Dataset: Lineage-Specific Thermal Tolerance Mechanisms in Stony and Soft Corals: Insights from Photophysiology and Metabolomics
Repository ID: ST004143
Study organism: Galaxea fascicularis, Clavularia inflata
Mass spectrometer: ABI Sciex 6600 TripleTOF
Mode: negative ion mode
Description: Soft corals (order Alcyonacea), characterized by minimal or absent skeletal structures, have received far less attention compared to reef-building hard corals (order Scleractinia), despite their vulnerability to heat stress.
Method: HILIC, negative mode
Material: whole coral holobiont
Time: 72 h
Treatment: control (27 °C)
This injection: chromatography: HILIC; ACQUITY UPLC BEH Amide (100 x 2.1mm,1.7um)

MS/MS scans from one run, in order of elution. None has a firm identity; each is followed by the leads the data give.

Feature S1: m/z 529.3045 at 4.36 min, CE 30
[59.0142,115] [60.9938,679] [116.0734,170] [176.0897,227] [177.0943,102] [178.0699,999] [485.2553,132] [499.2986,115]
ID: Losses from the precursor: CH2O to 499.2986. Small ions: 116.0734 C5H10NO2-, 59.0142 C2H3O2-.

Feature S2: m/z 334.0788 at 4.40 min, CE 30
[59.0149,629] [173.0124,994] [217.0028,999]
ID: Ion formula probably C10H15F3NO8-. Another ion of the same compound would help confirm this.
Fragment ions: 59.0149: C2H3O2-

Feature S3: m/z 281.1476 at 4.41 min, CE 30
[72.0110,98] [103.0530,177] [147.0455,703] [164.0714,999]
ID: Candidate ion formulas, none certain: C14H21N2O4- (81% of fragment height).

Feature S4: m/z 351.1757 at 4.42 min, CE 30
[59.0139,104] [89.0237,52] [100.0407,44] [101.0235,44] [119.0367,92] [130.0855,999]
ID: Ion formula probably C14H27N2O8-.
Fragment ions: 59.0139: C2H3O2- | 89.0237: C3H5O3- | 100.0407: C4H6NO2- | 101.0235: C4H5O3- | 130.0855: C6H12NO2-

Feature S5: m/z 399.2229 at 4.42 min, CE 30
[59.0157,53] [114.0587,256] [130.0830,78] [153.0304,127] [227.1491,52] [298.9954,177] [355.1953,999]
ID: C18H31N4O6-; most likely C18H32N4O6 as [M-H]-. No structure assigned. Likely class: Polypeptides. A better scan would help confirm this.
Fragment ions: 153.0304: C6H5N2O3- | 227.1491: C10H19N4O2- | 355.1953: C16H27N4O5- (loss of C2H4O)

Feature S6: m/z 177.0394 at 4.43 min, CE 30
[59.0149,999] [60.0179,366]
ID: Ion formula probably C6H9O6-. The spectrum may be mixed.
Fragment ions: 59.0149: C2H3O2-

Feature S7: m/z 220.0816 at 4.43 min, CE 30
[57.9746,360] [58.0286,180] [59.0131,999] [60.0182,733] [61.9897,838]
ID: Ion formula probably C8H14NO6-.
Fragment ions: 58.0286: C2H4NO- | 59.0131: C2H3O2-

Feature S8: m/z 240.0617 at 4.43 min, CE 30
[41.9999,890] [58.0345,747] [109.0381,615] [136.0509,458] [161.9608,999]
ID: Ion formula probably C9H10N3O5-. Another ion of the same compound would help confirm this.

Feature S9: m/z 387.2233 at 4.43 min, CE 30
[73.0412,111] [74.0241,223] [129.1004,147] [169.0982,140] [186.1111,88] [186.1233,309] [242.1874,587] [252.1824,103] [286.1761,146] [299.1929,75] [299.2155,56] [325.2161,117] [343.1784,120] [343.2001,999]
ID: C17H31N4O6-; most likely C17H32N4O6 as [M-H]-. No structure assigned.
Fragment ions: 73.0412: C2H5N2O- | 74.0241: C2H4NO2- | 169.0982: C8H13N2O2- | 186.1233: C8H16N3O2- | 242.1874: C12H24N3O2- | 252.1824: C11H26NO5- | 286.1761: C13H24N3O4- | 299.1929: C10H27N4O6- (loss of C7H4) | 343.2001: C15H27N4O5- (loss of C2H4O)

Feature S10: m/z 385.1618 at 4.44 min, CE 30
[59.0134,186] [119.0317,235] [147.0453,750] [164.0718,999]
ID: Ion formula probably C17H25N2O8-.
Fragment ions: 59.0134: C2H3O2- | 147.0453: C9H7O2- | 164.0718: C9H10NO2-

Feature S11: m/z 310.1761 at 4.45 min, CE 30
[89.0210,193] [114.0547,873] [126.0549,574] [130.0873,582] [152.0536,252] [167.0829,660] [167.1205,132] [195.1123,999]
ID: [M-H]- of C15H25N3O4; probably Val-pro-pro, CC(C)C(N)C(=O)N1CCCC1C(=O)N1CCCC1C(=O)O or a near isomer.
Structure candidates for C15H25N3O4 [M-H]-, most likely first: Pro-Val-Pro, CC(C)C(NC(=O)C1CCCN1)C(=O)N1CCCC1C(=O)O: 30% | Val-pro-pro, CC(C)C(N)C(=O)N1CCCC1C(=O)N1CCCC1C(=O)O: 23% | none of these: 47%
Fragment ions: 114.0547: C5H8NO2- | 126.0549: C6H8NO2- | 130.0873: C6H12NO2- | 167.0829: C8H11N2O2- | 167.1205: C9H15N2O- | 195.1123: C10H15N2O2-

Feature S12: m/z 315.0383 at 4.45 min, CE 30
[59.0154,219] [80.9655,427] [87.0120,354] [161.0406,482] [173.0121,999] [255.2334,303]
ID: Small ions: 59.0154 C2H3O2-. Candidate ion formulas, none certain: C10H11N4O6S- (86% of fragment height). The spectrum may be mixed.

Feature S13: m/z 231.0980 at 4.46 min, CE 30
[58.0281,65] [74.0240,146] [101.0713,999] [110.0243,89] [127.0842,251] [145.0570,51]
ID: Ion formula probably C9H15N2O5-. Likely class: Carboxylic acids and derivatives.
Fragment ions: 58.0281: C2H4NO- | 74.0240: C2H4NO2- | 101.0713: C4H9N2O- | 110.0243: C5H4NO2-

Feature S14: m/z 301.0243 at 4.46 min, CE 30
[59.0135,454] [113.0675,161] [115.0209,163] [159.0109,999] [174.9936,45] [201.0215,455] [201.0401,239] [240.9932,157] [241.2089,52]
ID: Small ions: 59.0135 C2H3O2-.

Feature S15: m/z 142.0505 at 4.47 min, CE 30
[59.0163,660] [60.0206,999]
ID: C6H8NO3-; most likely C6H9NO3 as [M-H]-. No structure assigned.
